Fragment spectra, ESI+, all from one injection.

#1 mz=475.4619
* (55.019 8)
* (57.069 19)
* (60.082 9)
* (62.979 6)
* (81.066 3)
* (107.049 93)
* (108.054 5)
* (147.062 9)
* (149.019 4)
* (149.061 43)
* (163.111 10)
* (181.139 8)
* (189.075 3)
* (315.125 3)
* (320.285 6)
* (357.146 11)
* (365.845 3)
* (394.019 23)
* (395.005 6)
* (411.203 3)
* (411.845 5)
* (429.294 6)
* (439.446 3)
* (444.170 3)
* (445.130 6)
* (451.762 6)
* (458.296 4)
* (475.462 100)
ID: No annotation. Observed at 959 s.

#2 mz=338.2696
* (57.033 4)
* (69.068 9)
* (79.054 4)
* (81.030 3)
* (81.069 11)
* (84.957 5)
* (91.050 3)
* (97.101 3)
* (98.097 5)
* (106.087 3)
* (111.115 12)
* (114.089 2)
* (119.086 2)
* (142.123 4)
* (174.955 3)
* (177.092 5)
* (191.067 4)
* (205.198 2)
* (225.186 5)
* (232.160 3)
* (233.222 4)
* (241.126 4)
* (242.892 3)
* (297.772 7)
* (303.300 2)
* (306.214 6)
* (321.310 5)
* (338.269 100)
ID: Tentative composition C20H36NO3+. Observed at 971 s.

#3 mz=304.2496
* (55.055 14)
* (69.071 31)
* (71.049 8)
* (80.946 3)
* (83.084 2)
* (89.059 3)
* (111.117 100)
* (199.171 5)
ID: Tentative composition C16H34NO4+. Observed at 983 s.
Annotated peaks: 111.117 C8H15+ | 71.049 C4H7O+ | 69.071 C5H9+ | 55.055 C4H7+
Candidates for C16H30O4 [M+NH4]+, with the chance of each: 2,2,4-Trimethyl-1,3-pentadienol diisobutyrate, CC(C)C(=O)OCC(C)(C)C(OC(=O)C(C)C)C(C)C 0.40 | [2,2,4-trimethyl-3-(2-methylpropanoyloxy)pentyl] butanoate, CCCC(=O)OCC(C)(C)C(OC(=O)C(C)C)C(C)C 0.03 | not listed 0.57

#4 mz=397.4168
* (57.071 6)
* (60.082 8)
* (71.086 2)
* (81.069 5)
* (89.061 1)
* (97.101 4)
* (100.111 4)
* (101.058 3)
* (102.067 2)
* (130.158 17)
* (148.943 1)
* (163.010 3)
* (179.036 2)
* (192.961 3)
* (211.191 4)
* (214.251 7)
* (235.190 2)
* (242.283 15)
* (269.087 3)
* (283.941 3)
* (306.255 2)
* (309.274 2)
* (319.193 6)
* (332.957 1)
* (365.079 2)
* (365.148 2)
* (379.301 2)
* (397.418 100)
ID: The ion is C25H53N2O+. This scan alone may not settle the call. Observed at 987 s.

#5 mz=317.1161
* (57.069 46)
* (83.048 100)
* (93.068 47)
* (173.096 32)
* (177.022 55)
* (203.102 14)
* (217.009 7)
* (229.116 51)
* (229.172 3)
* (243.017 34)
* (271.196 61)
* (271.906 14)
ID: Tentative composition C15H22ClO5+. The call may need more than this one scan. Observed at 947 s.

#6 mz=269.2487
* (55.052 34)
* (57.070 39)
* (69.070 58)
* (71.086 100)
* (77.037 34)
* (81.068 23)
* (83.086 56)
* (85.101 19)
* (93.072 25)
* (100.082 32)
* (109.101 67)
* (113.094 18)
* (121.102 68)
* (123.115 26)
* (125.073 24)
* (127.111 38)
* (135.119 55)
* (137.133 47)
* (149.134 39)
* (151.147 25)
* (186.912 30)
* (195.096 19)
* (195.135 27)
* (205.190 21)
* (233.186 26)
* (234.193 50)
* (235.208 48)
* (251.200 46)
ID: The ion is C17H33O2+. Some main peaks are unassigned, so the spectrum may be mixed. Observed at 945 s.

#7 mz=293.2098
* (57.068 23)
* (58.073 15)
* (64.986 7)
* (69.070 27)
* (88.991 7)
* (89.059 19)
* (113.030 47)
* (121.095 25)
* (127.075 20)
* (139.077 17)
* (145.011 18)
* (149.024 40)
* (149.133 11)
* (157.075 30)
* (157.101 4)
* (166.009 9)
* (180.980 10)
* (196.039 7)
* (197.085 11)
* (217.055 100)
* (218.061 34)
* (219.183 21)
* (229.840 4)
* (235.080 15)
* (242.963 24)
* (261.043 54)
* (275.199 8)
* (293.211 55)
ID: No confident match or formula. Observed at 946 s.

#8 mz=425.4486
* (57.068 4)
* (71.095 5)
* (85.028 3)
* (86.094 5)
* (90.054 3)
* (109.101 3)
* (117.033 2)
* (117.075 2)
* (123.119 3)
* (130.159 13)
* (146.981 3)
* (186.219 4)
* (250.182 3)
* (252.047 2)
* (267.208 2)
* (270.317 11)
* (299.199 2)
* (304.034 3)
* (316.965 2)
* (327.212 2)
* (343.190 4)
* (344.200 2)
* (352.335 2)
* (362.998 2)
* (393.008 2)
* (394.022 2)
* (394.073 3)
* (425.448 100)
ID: The ion is C27H57N2O+. This scan alone may not settle the call. Observed at 970 s.

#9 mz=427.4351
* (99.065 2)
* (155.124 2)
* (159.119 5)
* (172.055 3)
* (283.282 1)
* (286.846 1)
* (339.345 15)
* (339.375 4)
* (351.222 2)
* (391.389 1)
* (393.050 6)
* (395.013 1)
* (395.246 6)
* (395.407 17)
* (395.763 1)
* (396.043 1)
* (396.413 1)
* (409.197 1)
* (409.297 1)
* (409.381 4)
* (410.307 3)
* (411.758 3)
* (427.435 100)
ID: Precursor loses CH4O to 395.407. Observed at 954 s.

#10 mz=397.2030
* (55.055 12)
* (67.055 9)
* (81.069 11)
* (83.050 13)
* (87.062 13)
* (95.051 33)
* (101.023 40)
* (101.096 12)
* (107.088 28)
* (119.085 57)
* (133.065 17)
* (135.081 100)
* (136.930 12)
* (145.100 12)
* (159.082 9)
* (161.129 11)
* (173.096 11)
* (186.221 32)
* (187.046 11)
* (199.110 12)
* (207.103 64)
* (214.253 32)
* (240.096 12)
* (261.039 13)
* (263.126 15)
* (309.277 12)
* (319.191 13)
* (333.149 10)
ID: Tentative composition C24H29O5+. This scan alone may not settle the call. Observed at 974 s.

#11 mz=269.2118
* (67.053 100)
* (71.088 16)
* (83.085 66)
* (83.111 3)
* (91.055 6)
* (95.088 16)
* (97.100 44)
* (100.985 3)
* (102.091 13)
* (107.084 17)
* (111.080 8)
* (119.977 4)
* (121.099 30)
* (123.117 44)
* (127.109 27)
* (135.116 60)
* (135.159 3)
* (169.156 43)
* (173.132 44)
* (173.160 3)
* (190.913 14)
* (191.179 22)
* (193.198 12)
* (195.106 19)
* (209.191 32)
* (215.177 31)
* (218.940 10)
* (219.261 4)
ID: Precursor loses C2H4O2 to 209.191. Observed at 972 s.

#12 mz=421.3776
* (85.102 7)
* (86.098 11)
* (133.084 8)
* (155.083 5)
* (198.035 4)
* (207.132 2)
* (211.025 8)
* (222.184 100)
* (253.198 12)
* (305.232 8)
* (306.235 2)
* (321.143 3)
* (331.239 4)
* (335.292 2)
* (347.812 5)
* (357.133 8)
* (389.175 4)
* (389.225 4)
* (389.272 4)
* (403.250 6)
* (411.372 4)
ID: Tentative composition C24H50N2NaO2+. This ion alone may not settle the call. Observed at 955 s.
Annotated peaks: 222.184 C12H25NNaO+ | 85.102 C6H13+

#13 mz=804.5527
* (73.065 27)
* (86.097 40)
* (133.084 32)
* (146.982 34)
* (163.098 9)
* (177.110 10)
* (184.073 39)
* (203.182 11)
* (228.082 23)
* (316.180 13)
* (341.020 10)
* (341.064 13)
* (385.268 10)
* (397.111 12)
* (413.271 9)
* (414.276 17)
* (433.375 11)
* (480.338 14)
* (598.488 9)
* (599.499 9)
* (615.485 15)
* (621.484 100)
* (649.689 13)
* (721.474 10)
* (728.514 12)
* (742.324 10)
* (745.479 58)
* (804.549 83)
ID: Tentatively the lipid PC 36:4 (C44H80NO8P, [M+Na]+). Observed at 977 s.
Annotated peaks: 804.549 C44H80NNaO8P+ (precursor) | 745.479 C41H71NaO8P+ (C3H9N lost) | 721.474 C39H71NaO8P+ (C5H9N lost) | 228.082 C17H10N+ | 146.982 C2H5NaO4P+ | 86.097 C5H12N+ | 73.065 C4H9O+

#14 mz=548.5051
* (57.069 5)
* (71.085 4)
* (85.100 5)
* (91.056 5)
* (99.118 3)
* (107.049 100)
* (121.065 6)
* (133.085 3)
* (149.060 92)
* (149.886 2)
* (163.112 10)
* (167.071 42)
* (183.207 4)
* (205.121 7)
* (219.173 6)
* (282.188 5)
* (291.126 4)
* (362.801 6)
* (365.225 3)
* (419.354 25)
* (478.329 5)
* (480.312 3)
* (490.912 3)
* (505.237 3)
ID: [M+NH4]+ of C35H62O3; a weak lead is Irganox 1076, CCCCCCCCCCCCCCCCCCOC(=O)CCc1cc(C(C)(C)C)c(O)c(C(C)(C)C)c1 or something close to it. Observed at 956 s.
Annotated peaks: 419.354 C27H47O3+ | 219.173 C15H23O+ | 205.121 C13H17O2+ | 167.071 C9H11O3+ | 163.112 C11H15O+ | 149.060 C9H9O2+ | 121.065 C8H9O+ | 107.049 C7H7O+ | 71.085 C5H11+ | 57.069 C4H9+
Candidates for C35H62O3 [M+NH4]+, with the chance of each: Irganox 1076, CCCCCCCCCCCCCCCCCCOC(=O)CCc1cc(C(C)(C)C)c(O)c(C(C)(C)C)c1 0.64 | not listed 0.36

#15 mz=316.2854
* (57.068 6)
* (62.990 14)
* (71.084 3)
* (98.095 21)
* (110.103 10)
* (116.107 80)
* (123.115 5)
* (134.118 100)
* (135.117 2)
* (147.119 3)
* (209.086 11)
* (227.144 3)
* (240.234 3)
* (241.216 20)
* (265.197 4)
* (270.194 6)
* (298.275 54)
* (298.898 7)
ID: Formula candidates: C18H38NO3+, score 0.94. Top candidate: [M+H]+ of C18H37NO3. If C18H38NO3+: fragments: 298.275 C18H36NO2+, 241.216 C15H29O2+, 134.118 C6H16NO2+, 116.107 C6H14NO+. Precursor loses H2O to 298.275. Observed at 974 s.

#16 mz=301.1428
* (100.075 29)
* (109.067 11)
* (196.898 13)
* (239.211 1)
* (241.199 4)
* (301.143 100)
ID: Tentative composition C16H22NaO4+. This scan alone may not settle the call. Observed at 958 s.

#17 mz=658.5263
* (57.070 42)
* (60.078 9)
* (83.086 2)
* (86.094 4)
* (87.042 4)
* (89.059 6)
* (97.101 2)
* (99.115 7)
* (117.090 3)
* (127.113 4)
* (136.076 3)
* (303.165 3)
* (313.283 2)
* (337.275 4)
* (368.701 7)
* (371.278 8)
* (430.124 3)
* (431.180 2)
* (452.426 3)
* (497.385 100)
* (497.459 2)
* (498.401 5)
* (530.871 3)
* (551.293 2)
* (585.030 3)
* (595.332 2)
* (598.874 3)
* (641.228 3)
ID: Tentative composition C37H72NO8+. Likely class: Carboxylic acids and derivatives. Observed at 960 s.
Annotated peaks: 497.385 C29H53O6+ | 371.278 C21H39O5+ | 57.070 C4H9+
Candidates for C37H68O8 [M+NH4]+, with the chance of each: CCCCC(CC)C(=O)OCC(COC(=O)C(CC)CCCC)(COC(=O)C(CC)CCCC)COC(=O)C(CC)CCCC 0.43 | [3-octanoyloxy-2,2-bis(octanoyloxymethyl)propyl] octanoate, CCCCCCCC(=O)OCC(COC(=O)CCCCCCC)(COC(=O)CCCCCCC)COC(=O)CCCCCCC 0.04 | CC(C)CCCCC(=O)OCC(COC(=O)CCCCC(C)C)(COC(=O)CCCCC(C)C)COC(=O)CCCCC(C)C 0.04 | not listed 0.49

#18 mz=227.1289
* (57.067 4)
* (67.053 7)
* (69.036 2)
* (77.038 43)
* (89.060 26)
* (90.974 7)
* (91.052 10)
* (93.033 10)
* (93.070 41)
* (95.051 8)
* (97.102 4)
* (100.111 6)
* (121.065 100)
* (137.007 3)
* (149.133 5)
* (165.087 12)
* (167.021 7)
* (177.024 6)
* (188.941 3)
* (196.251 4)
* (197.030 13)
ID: Likely formula C12H18O4 ([M+H]+, ion C12H19O4+). This scan alone may not settle the call. Observed at 988 s.
Annotated peaks: 149.133 C11H17+ (CH2O4 lost) | 121.065 C8H9O+ | 93.070 C7H9+ | 93.033 C6H5O+ | 89.060 C4H9O2+ | 77.038 C6H5+
Candidates for C12H18O4 [M+H]+, with the chance of each: 2-[2-(2-phenoxyethoxy)ethoxy]ethanol, OCCOCCOCCOc1ccccc1 0.32 | not listed 0.68

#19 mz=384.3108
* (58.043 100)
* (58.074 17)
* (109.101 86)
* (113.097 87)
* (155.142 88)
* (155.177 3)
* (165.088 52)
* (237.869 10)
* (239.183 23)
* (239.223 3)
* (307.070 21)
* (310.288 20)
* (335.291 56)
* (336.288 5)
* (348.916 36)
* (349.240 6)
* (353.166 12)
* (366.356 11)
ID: Tentative composition C22H42NO4+. This scan alone may not settle the call. Observed at 987 s.

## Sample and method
Species: Mus musculus
Acquired on: 6545 Q-TOF LC/MS
Study design: Bronchoalveolar lavage fluid from mice with or without induced acute respiratory distress syndrome (ARDS) was profiled by untargeted LC-MS/MS. ARDS mice received sham, LPS, or engineered extracellular vesicles (IL4 or IL10) treatments, compared with healthy controls.
Extract: chloroform-methanol-water (1:3:1)
Latitude and longitude as deposited: 40.00 N, 83.02 W
Material: bronchoalveolar lavage fluid
Treatment: ARDS, sham treatment
Health: ARDS
Dataset: Untargeted metabolomics of mice BALF (treatment of ARDS with EVs) (POS mode 1E4 1E3)
